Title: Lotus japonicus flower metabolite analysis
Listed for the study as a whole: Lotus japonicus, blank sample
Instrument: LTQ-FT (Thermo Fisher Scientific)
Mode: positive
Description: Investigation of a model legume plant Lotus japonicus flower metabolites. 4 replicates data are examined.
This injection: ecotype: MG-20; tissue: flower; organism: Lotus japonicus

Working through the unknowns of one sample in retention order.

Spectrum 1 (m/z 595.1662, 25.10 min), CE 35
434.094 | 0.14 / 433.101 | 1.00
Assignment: Ion formula C27H31O15+; adduct and structure open. A better scan would help confirm this. Confidence 0.94.
Peak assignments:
433.101 C17H21O13+ (loss of C10H10O2)

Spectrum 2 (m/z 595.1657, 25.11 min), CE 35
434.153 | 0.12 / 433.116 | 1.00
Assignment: Tentative composition C27H31O15+. A better scan would help confirm this. Confidence 0.71.
Peak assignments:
433.116 C21H21O10+ (loss of C6H10O5)

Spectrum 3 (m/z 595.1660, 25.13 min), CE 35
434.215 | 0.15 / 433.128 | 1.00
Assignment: Ion formula C27H31O15+; adduct and structure open. A better scan would help confirm this. Confidence 0.94.
Peak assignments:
433.128 C25H21O7+ (loss of C2H10O8)

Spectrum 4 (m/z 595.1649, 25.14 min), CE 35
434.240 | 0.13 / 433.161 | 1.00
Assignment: Tentative composition C27H31O15+. A better scan would help confirm this. Confidence 0.71.

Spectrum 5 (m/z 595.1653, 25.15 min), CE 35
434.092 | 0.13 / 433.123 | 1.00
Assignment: Tentative composition C27H31O15+. A better scan would help confirm this.

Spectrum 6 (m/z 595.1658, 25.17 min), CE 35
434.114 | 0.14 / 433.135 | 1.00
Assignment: Tentative composition C27H31O15+. A better scan would help confirm this. Confidence 0.71.
Peak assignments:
433.135 C18H25O12+ (loss of C9H6O3)

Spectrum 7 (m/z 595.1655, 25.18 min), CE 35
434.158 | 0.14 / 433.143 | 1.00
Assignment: Tentative composition C27H31O15+. A better scan would help confirm this. Some main peaks are unassigned, so the spectrum may be mixed.

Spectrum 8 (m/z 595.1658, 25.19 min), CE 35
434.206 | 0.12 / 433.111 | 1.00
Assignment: Tentative composition C27H31O15+. A better scan would help confirm this. Confidence 0.71.
Peak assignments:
433.111 C21H21O10+ (loss of C6H10O5)
